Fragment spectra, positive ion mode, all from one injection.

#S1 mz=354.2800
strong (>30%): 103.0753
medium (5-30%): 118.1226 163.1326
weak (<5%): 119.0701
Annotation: Low-mass fragments fit 163.1326 C8H19O3+, 118.1226 C6H16NO+. Eluted at 5067 s.

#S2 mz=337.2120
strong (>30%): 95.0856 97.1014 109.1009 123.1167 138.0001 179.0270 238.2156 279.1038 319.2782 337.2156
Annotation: Low-mass fragments fit 123.1167 C9H15+, 109.1009 C8H13+, 97.1014 C7H13+, 95.0856 C7H11+. Eluted at 5069 s.

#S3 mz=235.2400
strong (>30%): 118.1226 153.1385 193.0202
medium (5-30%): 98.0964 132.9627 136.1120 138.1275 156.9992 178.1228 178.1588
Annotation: Possibly a dimer of the ion at 118.1226. Eluted at 5071 s.

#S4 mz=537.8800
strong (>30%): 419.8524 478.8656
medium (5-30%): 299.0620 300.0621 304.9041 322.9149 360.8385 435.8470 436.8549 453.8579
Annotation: Reads as inorganic or metal-containing ion. Confidence 0.80. Eluted at 5074 s.

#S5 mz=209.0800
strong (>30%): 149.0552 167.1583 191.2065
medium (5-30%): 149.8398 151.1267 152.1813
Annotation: Best ion formula, uncertain: C11H13O4+. This scan alone may not settle the call. Some main peaks are unassigned, so the spectrum may be mixed. Eluted at 5077 s.

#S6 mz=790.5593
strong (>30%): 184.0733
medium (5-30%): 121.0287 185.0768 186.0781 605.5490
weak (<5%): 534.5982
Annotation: Likely formula C42H80NO10P ([M+H]+, ion C42H81NO10P+). Likely class: Glycerophospholipids. Confidence 0.89. Eluted at 5079 s.
Peak assignments: 605.5490: C39H73O4+; 534.5982: C37H76N+; 184.0733: C5H15NO4P+; 121.0287: C7H5O2+

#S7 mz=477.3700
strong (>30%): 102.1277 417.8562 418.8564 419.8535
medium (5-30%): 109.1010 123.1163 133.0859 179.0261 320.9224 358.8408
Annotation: Low-mass fragments fit 123.1163 C9H15+, 109.1010 C8H13+, 102.1277 C6H16N+. Eluted at 5084 s.

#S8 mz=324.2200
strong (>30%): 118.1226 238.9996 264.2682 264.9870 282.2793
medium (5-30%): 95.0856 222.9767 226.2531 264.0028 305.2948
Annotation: Low-mass fragments fit 118.1226 C6H16NO+, 95.0856 C7H11+. Eluted at 5085 s.

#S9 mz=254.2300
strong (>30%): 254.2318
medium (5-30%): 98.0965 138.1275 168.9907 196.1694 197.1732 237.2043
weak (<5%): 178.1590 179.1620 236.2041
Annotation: Precursor loses NH3 to 237.2043. Eluted at 5087 s.

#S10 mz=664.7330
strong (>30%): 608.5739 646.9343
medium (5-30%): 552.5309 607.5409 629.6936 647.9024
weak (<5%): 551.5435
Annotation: Reads as inorganic or metal-containing ion. Confidence 0.80. Eluted at 5091 s.

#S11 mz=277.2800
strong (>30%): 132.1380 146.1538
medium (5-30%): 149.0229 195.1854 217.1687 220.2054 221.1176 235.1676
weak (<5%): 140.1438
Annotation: No annotation. Eluted at 5100 s.

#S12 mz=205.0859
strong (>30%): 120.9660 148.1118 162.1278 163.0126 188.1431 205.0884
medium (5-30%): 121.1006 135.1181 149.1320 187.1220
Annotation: Best ion formula, uncertain: C12H13O3+. This spectrum alone may not be enough to confirm it. Eluted at 5111 s.

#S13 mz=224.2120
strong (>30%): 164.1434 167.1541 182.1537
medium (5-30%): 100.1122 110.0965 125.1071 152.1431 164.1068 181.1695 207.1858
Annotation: Likely formula C13H25N3 ([M+H]+, ion C13H26N3+). Confidence 0.87. Eluted at 5112 s.
Ranked candidates for C13H25N3 [M+H]+: CC(C)C1N2CC3(C)CN1CC(C)(C2)C3N (11%); none of these (89%)
Peak assignments: 207.1858: C13H23N2+ loss of NH3; 181.1695: C11H21N2+ loss of C2H5N; 167.1541: C10H19N2+ loss of C3H7N; 164.1434: C11H18N+ loss of C2H8N2; 152.1431: C10H18N+ loss of C3H8N2; 125.1071: C7H13N2+ loss of C6H13N; 110.0965: C7H12N+; 100.1122: C6H14N+

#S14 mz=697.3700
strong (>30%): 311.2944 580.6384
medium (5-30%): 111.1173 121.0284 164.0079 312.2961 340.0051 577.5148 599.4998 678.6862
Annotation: Low-mass fragments fit 111.1173 C8H15+. Eluted at 5115 s.

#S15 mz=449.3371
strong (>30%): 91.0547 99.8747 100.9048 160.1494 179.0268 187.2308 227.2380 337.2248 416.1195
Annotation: Best ion formula, uncertain: C26H45N2O4+. This scan alone may not settle the call. Eluted at 5118 s.

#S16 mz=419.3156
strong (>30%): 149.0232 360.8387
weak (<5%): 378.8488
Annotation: Likely formula C26H42O4 ([M+H]+, ion C26H43O4+). Some main peaks are unassigned, so the spectrum may be mixed. Eluted at 5119 s.

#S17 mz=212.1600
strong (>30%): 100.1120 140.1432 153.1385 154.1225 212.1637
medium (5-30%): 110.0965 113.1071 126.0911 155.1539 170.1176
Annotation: Unknown. Eluted at 5121 s.

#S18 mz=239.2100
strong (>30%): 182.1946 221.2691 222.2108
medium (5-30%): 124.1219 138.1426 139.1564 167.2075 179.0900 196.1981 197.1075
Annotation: The ion is C14H27N2O+. This scan alone may not settle the call. Some main peaks are unassigned, so the spectrum may be mixed. Eluted at 5126 s.

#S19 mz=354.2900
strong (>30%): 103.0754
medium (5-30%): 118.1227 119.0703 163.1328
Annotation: Low-mass fragments fit 119.0703 C5H11O3+, 118.1227 C6H16NO+. Eluted at 5131 s.

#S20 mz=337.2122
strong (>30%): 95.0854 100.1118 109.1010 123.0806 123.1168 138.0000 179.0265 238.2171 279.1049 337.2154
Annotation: Likely formula C18H28N2O4 ([M+H]+, ion C18H29N2O4+). This scan alone may not settle the call. Confidence 0.71. Eluted at 5133 s.
Peak assignments: 337.2154: C18H29N2O4+ (precursor); 238.2171: C15H28NO+ loss of C3HNO3; 123.1168: C9H15+; 123.0806: C8H11O+; 109.1010: C8H13+; 100.1118: C6H14N+; 95.0854: C7H11+

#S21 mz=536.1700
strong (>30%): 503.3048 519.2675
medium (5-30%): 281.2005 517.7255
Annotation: Reads as siloxane background ion. This scan alone may not settle the call. Confidence 0.93. Eluted at 5136 s.

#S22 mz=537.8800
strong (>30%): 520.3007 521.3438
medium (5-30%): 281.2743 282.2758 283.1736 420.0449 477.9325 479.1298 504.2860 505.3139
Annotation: Reads as inorganic or metal-containing ion. This scan alone may not settle the call. Confidence 0.78. Eluted at 5138 s.

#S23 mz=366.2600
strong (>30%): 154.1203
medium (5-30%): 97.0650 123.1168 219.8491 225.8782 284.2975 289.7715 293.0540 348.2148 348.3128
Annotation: Low-mass fragments fit 123.1168 C9H15+, 97.0650 C6H9O+. Eluted at 5138 s.

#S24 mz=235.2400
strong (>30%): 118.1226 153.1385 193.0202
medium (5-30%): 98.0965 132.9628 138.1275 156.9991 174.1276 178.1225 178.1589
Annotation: Possibly a dimer of the ion at 118.1226. Eluted at 5140 s.

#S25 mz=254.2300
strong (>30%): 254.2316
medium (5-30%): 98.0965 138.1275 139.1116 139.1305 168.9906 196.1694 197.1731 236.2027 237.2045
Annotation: Best ion formula, uncertain: C15H29N2O+. What was isolated is the M+1 isotope of that ion. Eluted at 5147 s.

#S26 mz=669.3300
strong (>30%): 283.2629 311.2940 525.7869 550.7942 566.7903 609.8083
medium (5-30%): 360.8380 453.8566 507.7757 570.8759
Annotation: Best ion formula, uncertain: C34H55O9P2+. This spectrum alone may not be enough to confirm it. Some main peaks are unassigned, so the spectrum may be mixed. Eluted at 5149 s.

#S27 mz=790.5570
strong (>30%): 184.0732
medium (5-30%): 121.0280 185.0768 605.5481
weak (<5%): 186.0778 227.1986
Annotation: Likely formula C42H80NO10P ([M+H]+, ion C42H81NO10P+). Likely class: Glycerophospholipids. Confidence 0.89. Eluted at 5161 s.
Peak assignments: 605.5481: C39H73O4+; 184.0732: C5H15NO4P+; 121.0280: C7H5O2+

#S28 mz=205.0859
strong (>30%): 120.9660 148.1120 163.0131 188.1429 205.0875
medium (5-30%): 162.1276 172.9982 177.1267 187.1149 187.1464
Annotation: Unassigned. Eluted at 5172 s.

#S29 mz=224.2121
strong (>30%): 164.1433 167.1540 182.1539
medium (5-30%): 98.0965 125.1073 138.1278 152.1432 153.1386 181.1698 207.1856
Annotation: Likely formula C13H25N3 ([M+H]+, ion C13H26N3+). Confidence 0.87. Eluted at 5174 s.
Ranked candidates for C13H25N3 [M+H]+: CC(C)C1N2CC3(C)CN1CC(C)(C2)C3N (11%); none of these (89%)
Peak assignments: 207.1856: C13H23N2+ loss of NH3; 181.1698: C11H21N2+ loss of C2H5N; 167.1540: C10H19N2+ loss of C3H7N; 164.1433: C11H18N+ loss of C2H8N2; 153.1386: C9H17N2+ loss of C4H9N; 152.1432: C10H18N+ loss of C3H8N2; 138.1278: C9H16N+ loss of C4H10N2; 125.1073: C7H13N2+ loss of C6H13N; 98.0965: C6H12N+

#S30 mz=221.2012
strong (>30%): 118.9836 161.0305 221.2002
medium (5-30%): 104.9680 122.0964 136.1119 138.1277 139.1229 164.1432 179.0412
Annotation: Best ion formula, uncertain: C14H25N2+. This ion alone may not settle the call. Eluted at 5176 s.

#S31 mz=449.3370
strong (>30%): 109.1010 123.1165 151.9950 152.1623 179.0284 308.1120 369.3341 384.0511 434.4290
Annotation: Best ion formula, uncertain: C26H45N2O4+. This scan alone may not settle the call. Eluted at 5180 s.

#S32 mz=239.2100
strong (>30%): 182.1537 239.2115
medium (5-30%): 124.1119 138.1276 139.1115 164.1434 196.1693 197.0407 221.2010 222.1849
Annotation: Likely formula C14H26N2O ([M+H]+, ion C14H27N2O+). Confidence 0.70. Eluted at 5187 s.
Peak assignments: 239.2115: C14H27N2O+ (precursor); 222.1849: C14H24NO+ loss of NH3; 221.2010: C14H25N2+ loss of H2O; 196.1693: C12H22NO+ loss of C2H5N; 182.1537: C11H20NO+ loss of C3H7N; 164.1434: C11H18N+ loss of C3H9NO; 139.1115: C9H15O+; 138.1276: C9H16N+; 124.1119: C8H14N+

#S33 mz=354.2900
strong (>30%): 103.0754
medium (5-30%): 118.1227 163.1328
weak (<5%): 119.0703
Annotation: Low-mass fragments fit 118.1227 C6H16NO+. Eluted at 5192 s.

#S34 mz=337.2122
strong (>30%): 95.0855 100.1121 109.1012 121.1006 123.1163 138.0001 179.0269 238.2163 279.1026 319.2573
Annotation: Low-mass fragments fit 123.1163 C9H15+, 121.1006 C9H13+, 109.1012 C8H13+, 100.1121 C6H14N+, 95.0855 C7H11+. Eluted at 5194 s.

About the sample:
Organism or sample type: Homo sapiens
Instrument: LTQ Orbitrap Velos
Preparation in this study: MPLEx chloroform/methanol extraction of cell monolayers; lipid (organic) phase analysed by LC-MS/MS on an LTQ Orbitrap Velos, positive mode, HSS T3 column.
Sample metadata: material: primary human airway epithelial cells; time: 36 h; treatment: mock infection; method: lipidomics LC-MS/MS positive mode, HSS T3 column, LTQ Orbitrap Velos
Data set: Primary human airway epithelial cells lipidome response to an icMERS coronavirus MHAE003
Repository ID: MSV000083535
